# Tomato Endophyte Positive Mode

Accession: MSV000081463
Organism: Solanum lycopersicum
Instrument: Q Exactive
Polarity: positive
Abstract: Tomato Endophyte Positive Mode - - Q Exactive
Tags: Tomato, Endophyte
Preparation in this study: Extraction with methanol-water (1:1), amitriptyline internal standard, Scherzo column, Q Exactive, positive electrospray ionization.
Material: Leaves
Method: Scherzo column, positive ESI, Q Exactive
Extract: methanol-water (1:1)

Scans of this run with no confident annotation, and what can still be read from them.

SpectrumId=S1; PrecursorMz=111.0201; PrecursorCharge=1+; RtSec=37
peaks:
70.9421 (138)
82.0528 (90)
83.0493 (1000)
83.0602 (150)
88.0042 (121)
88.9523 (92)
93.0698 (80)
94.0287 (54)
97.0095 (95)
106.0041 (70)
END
Formula: undetermined. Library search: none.

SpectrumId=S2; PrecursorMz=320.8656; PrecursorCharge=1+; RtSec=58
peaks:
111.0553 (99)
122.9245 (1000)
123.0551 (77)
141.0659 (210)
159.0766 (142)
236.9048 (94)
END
Small ions: 111.0553 C5H7N2O+. Formula: undetermined. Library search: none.

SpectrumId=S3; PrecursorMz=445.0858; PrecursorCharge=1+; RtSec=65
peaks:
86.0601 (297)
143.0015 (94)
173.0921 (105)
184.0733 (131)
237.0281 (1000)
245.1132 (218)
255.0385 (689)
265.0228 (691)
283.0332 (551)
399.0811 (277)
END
Losses from the precursor: CH2O2 to 399.0811, C6H10O5 to 283.0332, C6H12O6 to 265.0228. Small ions: 173.0921 C7H13N2O3+, 86.0601 C4H8NO+. Formula candidates: C19H22N2NaO5S2+ 0.20. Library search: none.

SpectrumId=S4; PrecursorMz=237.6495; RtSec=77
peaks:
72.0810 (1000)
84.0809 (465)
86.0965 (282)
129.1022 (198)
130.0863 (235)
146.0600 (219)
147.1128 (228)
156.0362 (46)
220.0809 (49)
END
Formula: undetermined. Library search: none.

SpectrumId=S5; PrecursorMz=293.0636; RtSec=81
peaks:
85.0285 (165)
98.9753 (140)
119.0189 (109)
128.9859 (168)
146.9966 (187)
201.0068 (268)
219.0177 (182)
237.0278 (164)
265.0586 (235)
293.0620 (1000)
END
Small ions: 85.0285 C4H5O2+. Formula: undetermined. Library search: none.

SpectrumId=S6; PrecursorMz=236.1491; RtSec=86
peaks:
71.0494 (647) "C4H7O+"
84.0445 (230) "C4H6NO+"
88.0757 (99) "C4H10NO+"
130.0499 (150)
154.0864 (79) "C8H12NO2+ (loss of C2H10O3)"
172.0969 (151) "C8H14NO3+ (loss of C2H8O2)"
190.1074 (384) "C8H16NO4+ (loss of C2H6O)"
200.0919 (181)
218.1021 (94)
236.1496 (1000) "C10H22NO5+ precursor"
END
Tentative composition C10H22NO5+.

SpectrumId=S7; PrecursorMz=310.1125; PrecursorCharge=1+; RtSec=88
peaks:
84.0445 (358) "C4H6NO+"
85.0285 (472) "C4H5O2+"
97.0285 (509) "C5H5O2+"
113.0241 (368) "C5H5O3+"
116.9859 (378)
214.0236 (472)
223.0291 (326)
226.0708 (521) "C10H12NO5+ (loss of CH8O4)"
274.0917 (497) "C11H16NO7+ (loss of 2 H2O)"
292.1021 (1000) "C11H18NO8+ (loss of H2O)"
END
Likely formula C11H19NO9 ([M+H]+, ion C11H20NO9+).

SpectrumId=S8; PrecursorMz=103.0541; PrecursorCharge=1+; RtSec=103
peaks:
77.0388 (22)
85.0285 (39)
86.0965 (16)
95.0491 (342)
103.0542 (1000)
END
Tentative composition C8H7+. Possibly formed in the source.

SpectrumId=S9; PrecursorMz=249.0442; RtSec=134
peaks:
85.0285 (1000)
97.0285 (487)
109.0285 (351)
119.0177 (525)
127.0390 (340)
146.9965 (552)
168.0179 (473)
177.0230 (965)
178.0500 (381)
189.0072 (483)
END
Reads as calcium adduct ion (CaC8H16NO3Cl+).

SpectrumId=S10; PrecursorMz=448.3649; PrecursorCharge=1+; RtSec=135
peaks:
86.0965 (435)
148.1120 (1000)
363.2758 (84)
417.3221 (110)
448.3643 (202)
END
Losses from the precursor: CH5N to 417.3221. Small ions: 148.1120 C10H14N+, 86.0965 C5H12N+. Formula: undetermined. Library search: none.

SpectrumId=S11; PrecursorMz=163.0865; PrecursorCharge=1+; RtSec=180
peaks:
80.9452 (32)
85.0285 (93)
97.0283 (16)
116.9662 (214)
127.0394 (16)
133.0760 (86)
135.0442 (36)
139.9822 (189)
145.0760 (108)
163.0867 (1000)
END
Tentative composition C9H11N2O+.

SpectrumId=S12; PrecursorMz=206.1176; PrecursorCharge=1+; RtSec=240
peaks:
81.0337 (43) "C5H5O+"
90.0550 (80) "C3H8NO2+"
164.0706 (58) "C9H10NO2+ (loss of C3H6)"
170.0813 (43)
177.0785 (286) "C10H11NO2+•"
177.9560 (47)
178.0858 (39) "C10H12NO2+ (loss of C2H4)"
183.0065 (142)
188.0916 (78)
206.1176 (1000) "C12H16NO2+ precursor"
END
Likely formula C12H15NO2 ([M+H]+, ion C12H16NO2+).

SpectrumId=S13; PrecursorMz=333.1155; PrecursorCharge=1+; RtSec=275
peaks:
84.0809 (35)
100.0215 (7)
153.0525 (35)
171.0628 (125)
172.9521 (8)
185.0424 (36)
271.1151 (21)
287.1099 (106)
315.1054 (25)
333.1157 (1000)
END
Losses from the precursor: H2O to 315.1054, CH2O2 to 287.1099, C6H10O5 to 171.0628, C6H12O6 to 153.0525. Small ions: 84.0809 C5H10N+. Formula: undetermined. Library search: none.

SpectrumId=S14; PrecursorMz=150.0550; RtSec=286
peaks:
94.0652 (470) "C6H8N+ (loss of C2O2)"
95.0493 (37) "C6H7O+ (loss of C2HNO)"
99.0033 (72)
105.9628 (44)
106.0652 (160) "C7H8N+ (loss of CO2)"
116.9662 (54)
122.0193 (171)
122.0601 (332) "C7H8NO+ (loss of CO)"
125.9607 (40)
150.0551 (1000) "C8H8NO2+ precursor"
END
Tentative composition C8H8NO2+. Possibly formed in the source.

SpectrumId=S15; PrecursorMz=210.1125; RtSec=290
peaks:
105.0700 (50) "C8H9+"
120.0808 (46) "C8H10N+ (loss of C3H6O3)"
120.9955 (111)
146.0964 (52) "C10H12N+ (loss of CH2O2 + H2O)"
164.1072 (1000) "C10H14NO+ (loss of CH2O2)"
172.9524 (64)
193.0529 (96)
210.1124 (178) "C11H16NO3+ precursor"
END
[M+H]+ of C11H15NO3; best candidate, uncertain: 2-(2-hydroxyethylamino)-3-phenylpropanoic acid, O=C(O)C(Cc1ccccc1)NCCO. Likely class: Carboxylic acids and derivatives.
Structure candidates for C11H15NO3 [M+H]+, most likely first: 2-(2-hydroxyethylamino)-3-phenylpropanoic acid, O=C(O)C(Cc1ccccc1)NCCO 0.64 | other 0.36
